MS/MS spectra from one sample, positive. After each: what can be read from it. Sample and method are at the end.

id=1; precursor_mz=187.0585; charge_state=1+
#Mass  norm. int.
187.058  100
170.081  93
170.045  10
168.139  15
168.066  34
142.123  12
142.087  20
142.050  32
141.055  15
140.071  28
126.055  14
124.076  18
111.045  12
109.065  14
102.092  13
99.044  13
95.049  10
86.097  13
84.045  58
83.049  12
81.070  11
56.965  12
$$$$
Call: Fragments with one fitting formula: 142.050 C6H8NO3+, 109.065 C7H9O+, 99.044 C5H7O2+, 95.049 C6H7O+, 84.045 C4H6NO+, 83.049 C5H7O+, 81.070 C6H9+. Often a marker: 84.045 (glutamate or glutamine fragment); isomers are possible. No formula scored well. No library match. Elutes at 23 s.

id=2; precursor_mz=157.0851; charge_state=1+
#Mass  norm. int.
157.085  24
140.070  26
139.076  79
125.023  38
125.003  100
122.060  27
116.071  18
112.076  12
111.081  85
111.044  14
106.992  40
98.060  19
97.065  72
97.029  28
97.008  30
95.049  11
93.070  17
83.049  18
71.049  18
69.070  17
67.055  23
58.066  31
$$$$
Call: C8H13O3+; most likely C8H12O3 as [M+H]+. No structure assigned. Elutes at 24 s.
Candidates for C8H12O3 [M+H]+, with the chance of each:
- 6-(2-oxopropyl)oxan-2-one, CC(=O)CC1CCCC(=O)O1 (0.07)
- 5-butanoyloxolan-2-one, CCCC(=O)C1CCC(=O)O1 (0.05)
- 3-(3-oxobutyl)oxolan-2-one, CC(=O)CCC1CCOC1=O (0.03)
- something else (0.85)
Peak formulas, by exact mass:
- 157.085 precursor
- 139.076 C8H11O2+
- 111.081 C7H11O+
- 111.044 C6H7O2+
- 97.065 C6H9O+
- 97.029 C5H5O2+
- 95.049 C6H7O+
- 93.070 C7H9+
- 83.049 C5H7O+
- 71.049 C4H7O+
- 69.070 C5H9+
- 67.055 C5H7+

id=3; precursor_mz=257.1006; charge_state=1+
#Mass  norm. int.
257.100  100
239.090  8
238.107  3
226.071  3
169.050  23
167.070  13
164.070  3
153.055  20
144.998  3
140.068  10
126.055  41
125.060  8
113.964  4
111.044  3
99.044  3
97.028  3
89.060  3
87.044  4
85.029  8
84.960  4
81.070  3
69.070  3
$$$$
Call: Losses from the precursor: H2O to 239.090. Fragments with one fitting formula: 153.055 C8H9O3+, 126.055 C6H8NO2+, 125.060 C7H9O2+, 111.044 C6H7O2+, 99.044 C5H7O2+, 97.028 C5H5O2+, 89.060 C4H9O2+, 87.044 C4H7O2+, 85.029 C4H5O2+, 81.070 C6H9+, 69.070 C5H9+. No formula scored well. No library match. Elutes at 25 s.

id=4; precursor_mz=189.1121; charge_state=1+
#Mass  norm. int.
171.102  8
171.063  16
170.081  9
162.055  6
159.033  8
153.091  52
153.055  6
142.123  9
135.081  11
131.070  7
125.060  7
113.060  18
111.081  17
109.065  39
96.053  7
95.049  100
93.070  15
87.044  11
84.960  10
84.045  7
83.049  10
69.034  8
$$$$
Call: C9H17O4+; most likely C9H16O4 as [M+H]+. No structure assigned. Elutes at 26 s.
Peak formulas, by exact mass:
- 171.102 C9H15O3+
- 153.091 C9H13O2+
- 135.081 C9H11O+
- 131.070 C6H11O3+
- 125.060 C7H9O2+
- 113.060 C6H9O2+
- 111.081 C7H11O+
- 109.065 C7H9O+
- 95.049 C6H7O+
- 93.070 C7H9+
- 87.044 C4H7O2+
- 83.049 C5H7O+
- 69.034 C4H5O+

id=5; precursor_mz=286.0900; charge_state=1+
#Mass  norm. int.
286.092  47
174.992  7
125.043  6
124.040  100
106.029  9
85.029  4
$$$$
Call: C12H16NO7+; most likely C12H15NO7 as [M+H]+. No structure assigned. Elutes at 23 s.
Peak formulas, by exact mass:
- 286.092 precursor
- 124.040 C6H6NO2+
- 106.029 C6H4NO+
- 85.029 C4H5O2+

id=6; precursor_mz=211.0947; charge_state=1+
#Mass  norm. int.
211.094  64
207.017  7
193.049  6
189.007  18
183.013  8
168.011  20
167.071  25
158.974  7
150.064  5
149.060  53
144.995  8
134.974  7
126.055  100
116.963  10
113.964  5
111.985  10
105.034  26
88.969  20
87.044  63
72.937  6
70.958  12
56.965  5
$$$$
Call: Composition C9H16NaO4+; not identified further. Another ion of the same compound would help confirm this. Elutes at 26 s.

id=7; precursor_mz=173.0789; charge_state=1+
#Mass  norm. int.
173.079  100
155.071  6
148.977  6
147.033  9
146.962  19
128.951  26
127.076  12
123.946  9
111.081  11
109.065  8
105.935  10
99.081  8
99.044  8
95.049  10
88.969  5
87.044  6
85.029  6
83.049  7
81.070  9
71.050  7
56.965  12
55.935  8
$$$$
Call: Tentative composition C6H14NaO4+. Elutes at 26 s.

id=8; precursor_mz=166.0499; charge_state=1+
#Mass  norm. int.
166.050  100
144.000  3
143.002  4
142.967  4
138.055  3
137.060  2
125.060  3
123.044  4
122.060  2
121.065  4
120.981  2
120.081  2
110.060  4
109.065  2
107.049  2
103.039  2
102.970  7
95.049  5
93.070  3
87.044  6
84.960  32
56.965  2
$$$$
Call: C8H8NO3+; most likely C8H7NO3 as [M+H]+. No structure assigned. Elutes at 25 s.

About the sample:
Organism: Homo sapiens
Acquired on: Q Exactive
Method: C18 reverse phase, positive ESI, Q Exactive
Time: day 2
Extract: ethanol-water (9:1)
Material: arm skin swab
